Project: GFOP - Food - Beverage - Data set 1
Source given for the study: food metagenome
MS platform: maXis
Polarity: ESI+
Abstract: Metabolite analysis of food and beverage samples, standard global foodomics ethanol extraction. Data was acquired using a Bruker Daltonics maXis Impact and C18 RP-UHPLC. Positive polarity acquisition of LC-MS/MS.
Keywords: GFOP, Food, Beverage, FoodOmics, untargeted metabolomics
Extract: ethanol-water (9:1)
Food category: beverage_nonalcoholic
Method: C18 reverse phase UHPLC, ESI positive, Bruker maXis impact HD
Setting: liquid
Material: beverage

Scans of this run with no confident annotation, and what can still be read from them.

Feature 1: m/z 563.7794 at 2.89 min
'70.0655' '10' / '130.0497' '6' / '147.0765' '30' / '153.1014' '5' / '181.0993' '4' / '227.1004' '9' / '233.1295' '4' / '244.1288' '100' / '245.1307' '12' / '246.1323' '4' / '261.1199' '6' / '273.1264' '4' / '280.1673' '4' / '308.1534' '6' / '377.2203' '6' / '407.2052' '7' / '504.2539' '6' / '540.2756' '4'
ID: By mass alone: 130.0497 C5H8NO3+, 70.0655 C4H8N+. No formula scored well. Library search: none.

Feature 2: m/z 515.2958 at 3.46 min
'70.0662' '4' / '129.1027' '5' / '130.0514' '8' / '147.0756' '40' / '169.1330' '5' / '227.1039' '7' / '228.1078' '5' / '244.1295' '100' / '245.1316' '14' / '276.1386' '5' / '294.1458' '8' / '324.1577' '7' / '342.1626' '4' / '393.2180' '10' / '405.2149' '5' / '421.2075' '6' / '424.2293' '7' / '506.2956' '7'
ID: By mass alone: 147.0756 C5H11N2O3+, 129.1027 C6H13N2O+. No formula scored well. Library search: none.

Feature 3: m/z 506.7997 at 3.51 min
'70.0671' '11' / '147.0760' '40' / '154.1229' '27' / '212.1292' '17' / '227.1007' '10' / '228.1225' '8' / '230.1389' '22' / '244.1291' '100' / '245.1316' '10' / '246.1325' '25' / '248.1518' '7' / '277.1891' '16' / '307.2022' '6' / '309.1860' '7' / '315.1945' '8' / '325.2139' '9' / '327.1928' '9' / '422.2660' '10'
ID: By mass alone: 154.1229 C9H16NO+, 147.0760 C5H11N2O3+. No formula scored well. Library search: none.

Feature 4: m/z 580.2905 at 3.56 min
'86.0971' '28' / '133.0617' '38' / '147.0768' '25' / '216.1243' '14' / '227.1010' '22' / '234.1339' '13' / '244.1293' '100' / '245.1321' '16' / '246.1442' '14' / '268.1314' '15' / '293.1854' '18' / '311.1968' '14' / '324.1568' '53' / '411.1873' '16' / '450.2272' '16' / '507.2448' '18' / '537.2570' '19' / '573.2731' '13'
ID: By mass alone: 86.0971 C5H12N+. No formula scored well. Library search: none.

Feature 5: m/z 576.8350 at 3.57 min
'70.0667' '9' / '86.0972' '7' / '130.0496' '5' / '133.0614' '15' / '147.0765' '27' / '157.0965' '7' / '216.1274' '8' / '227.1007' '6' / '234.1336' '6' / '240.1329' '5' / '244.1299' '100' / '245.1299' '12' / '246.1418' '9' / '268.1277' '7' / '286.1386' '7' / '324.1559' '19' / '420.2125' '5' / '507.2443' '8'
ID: By mass alone: 130.0496 C5H8NO3+, 86.0972 C5H12N+. No formula scored well. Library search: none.

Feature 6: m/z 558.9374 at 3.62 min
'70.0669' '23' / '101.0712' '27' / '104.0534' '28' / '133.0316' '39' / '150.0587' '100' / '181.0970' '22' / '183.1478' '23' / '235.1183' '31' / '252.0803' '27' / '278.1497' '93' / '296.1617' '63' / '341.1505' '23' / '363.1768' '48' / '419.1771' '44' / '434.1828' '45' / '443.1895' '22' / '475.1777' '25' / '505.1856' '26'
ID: By mass alone: 101.0712 C4H9N2O+. No formula scored well. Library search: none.

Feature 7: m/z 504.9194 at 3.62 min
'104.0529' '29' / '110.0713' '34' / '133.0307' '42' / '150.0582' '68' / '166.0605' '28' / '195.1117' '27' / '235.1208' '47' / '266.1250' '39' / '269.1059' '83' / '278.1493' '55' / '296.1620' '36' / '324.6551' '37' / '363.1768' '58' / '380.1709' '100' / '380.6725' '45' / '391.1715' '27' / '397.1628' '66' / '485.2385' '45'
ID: No formula scored well. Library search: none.

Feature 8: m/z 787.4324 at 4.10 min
'120.0805' '11' "C8H10N+" / '217.1345' '32' "C13H17N2O+" / '226.1173' '9' / '245.1287' '36' "C14H17N2O2+" / '323.1724' '10' / '342.1795' '7' / '410.2031' '9' / '412.2200' '7' / '470.2391' '12' / '543.3109' '28' / '557.2718' '9' / '638.3298' '14' / '640.3671' '48' / '641.3679' '19' / '656.3478' '19' / '657.3445' '9' "C32H47N7O8+•" / '785.4182' '9' / '787.4333' '100' "precursor"
ID: [M+H]+ of C38H58N8O10; a weak lead is CC(C)CC(NC(=O)C(NC(=O)C(CO)NC(=O)C(CCC(N)=O)NC(=O)C1CCCN1C(=O)C1CCCN1C(=O)C(N)Cc1ccccc1)C(C)C)C(=O)O or something close to it.
Chance of each structure for C38H58N8O10 [M+H]+: CC(C)CC(NC(=O)C(NC(=O)C(CO)NC(=O)C(CCC(N)=O)NC(=O)C1CCCN1C(=O)C1CCCN1C(=O)C(N)Cc1ccccc1)C(C)C)C(=O)O 55%; none of these 45%

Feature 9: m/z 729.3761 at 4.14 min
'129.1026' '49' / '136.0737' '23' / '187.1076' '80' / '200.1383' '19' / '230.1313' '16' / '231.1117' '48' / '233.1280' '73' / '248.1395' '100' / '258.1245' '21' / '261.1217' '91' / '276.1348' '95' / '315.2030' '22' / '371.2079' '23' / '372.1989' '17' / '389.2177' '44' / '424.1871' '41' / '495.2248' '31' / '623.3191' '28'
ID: By mass alone: 129.1026 C6H13N2O+. No formula scored well. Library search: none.

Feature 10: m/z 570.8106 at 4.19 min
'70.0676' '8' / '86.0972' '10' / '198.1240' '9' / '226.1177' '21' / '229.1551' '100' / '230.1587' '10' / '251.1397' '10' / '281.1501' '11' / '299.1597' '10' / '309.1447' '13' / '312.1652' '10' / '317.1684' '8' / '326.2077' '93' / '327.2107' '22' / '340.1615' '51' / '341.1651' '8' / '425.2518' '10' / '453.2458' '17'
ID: By mass alone: 86.0972 C5H12N+. No formula scored well. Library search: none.

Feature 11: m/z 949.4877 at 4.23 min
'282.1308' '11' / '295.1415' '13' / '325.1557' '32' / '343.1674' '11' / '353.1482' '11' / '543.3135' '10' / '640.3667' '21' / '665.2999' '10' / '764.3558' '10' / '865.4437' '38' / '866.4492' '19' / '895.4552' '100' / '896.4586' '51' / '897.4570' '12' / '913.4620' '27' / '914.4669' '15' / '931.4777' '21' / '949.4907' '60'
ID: Mass differences fit H2O to 931.4777, 2 H2O to 913.4620, 3 H2O to 895.4552. No formula scored well. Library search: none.

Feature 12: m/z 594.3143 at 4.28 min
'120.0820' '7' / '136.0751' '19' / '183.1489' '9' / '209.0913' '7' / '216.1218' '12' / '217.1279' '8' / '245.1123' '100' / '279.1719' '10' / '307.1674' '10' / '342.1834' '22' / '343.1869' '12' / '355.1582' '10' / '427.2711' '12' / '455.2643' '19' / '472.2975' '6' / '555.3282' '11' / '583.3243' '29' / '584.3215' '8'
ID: No formula scored well. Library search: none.

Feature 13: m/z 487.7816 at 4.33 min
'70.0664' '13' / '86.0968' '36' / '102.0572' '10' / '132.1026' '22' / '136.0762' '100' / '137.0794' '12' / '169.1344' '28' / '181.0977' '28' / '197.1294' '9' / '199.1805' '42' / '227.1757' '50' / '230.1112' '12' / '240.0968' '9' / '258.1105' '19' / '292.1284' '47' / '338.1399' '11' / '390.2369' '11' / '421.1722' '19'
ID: By mass alone: 169.1344 C9H17N2O+, 136.0762 C8H10NO+, 132.1026 C6H14NO2+, 86.0968 C5H12N+. No formula scored well. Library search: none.

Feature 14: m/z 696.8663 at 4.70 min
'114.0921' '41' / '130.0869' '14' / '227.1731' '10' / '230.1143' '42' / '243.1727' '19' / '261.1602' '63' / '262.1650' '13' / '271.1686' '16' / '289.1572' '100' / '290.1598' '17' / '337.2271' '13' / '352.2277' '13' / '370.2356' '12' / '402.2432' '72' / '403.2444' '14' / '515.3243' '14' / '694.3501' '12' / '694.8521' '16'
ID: By mass alone: 130.0869 C6H12NO2+, 114.0921 C6H12NO+. No formula scored well. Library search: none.

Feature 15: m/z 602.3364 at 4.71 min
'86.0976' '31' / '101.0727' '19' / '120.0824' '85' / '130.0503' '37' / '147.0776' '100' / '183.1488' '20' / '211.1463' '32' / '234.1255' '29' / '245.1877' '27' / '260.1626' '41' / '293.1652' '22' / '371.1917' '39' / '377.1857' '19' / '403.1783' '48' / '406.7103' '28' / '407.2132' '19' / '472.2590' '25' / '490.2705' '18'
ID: By mass alone: 130.0503 C5H8NO3+. No formula scored well. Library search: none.

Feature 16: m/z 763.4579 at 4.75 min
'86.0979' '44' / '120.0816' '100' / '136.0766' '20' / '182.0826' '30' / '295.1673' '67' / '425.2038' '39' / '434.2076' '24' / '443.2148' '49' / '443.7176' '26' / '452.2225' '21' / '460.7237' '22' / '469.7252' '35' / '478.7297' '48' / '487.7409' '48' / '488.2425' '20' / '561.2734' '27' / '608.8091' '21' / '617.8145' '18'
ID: By mass alone: 136.0766 C8H10NO+, 120.0816 C8H10N+. No formula scored well. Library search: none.

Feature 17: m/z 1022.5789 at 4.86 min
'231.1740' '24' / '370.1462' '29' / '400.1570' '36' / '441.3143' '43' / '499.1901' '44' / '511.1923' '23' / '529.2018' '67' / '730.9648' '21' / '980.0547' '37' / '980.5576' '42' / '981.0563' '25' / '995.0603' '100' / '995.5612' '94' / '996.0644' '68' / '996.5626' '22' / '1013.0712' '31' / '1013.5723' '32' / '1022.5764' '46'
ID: No formula scored well. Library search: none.

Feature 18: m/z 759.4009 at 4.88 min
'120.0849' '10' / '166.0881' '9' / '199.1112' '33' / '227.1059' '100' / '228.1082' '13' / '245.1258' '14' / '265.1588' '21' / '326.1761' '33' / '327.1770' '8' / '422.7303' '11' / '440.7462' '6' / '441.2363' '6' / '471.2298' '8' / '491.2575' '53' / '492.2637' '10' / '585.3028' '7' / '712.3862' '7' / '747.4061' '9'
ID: Candidate ion formulas, none certain: C35H59N4O14+, score 0.22. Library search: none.

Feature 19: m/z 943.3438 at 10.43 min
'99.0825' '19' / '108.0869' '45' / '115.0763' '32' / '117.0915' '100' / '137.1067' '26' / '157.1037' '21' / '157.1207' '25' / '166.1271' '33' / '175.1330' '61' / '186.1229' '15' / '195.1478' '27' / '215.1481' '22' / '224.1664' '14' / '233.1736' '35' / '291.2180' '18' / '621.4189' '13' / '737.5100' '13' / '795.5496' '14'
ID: By mass alone: 137.1067 C8H13N2+, 117.0915 C6H13O2+, 115.0763 C6H11O2+. No formula scored well. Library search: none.

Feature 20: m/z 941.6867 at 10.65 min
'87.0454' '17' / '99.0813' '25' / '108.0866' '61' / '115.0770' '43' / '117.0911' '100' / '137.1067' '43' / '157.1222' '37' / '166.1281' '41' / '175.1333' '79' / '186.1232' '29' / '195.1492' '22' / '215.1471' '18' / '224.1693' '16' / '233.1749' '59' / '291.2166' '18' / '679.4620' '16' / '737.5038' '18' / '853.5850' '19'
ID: By mass alone: 137.1067 C8H13N2+, 99.0813 C6H11O+. No formula scored well. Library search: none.

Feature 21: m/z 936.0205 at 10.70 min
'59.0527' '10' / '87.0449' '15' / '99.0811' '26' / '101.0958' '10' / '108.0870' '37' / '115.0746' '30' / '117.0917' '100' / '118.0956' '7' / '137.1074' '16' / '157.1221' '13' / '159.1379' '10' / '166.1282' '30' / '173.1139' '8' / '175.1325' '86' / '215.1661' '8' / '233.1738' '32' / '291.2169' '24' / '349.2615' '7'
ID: By mass alone: 137.1074 C8H13N2+, 117.0917 C6H13O2+, 99.0811 C6H11O+, 87.0449 C4H7O2+. No formula scored well. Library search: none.

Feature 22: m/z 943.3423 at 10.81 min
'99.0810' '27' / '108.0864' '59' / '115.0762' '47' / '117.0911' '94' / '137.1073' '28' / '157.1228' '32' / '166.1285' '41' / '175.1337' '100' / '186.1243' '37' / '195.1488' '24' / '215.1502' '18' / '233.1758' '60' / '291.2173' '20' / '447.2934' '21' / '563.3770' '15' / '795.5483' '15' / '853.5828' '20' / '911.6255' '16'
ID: By mass alone: 157.1228 C9H17O2+, 137.1073 C8H13N2+, 115.0762 C6H11O2+, 99.0810 C6H11O+. No formula scored well. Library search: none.

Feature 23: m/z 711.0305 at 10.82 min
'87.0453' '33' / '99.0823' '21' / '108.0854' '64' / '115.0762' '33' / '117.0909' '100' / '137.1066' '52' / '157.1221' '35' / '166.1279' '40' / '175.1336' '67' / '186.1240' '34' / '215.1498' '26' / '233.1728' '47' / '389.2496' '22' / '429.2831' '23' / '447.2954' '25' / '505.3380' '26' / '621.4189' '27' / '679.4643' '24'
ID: By mass alone: 137.1066 C8H13N2+, 115.0762 C6H11O2+. No formula scored well. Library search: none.

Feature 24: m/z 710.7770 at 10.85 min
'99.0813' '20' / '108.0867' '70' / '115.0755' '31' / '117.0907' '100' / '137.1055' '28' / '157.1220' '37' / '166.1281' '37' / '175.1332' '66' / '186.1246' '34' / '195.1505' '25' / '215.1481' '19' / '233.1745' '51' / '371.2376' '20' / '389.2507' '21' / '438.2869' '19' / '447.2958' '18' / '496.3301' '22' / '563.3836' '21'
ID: By mass alone: 99.0813 C6H11O+. No formula scored well. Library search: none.

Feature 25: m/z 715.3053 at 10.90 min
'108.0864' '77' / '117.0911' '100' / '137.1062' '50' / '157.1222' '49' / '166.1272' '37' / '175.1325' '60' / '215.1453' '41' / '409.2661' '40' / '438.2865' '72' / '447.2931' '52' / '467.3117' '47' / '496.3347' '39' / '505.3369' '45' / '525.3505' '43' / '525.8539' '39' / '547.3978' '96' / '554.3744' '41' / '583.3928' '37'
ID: No formula scored well. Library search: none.
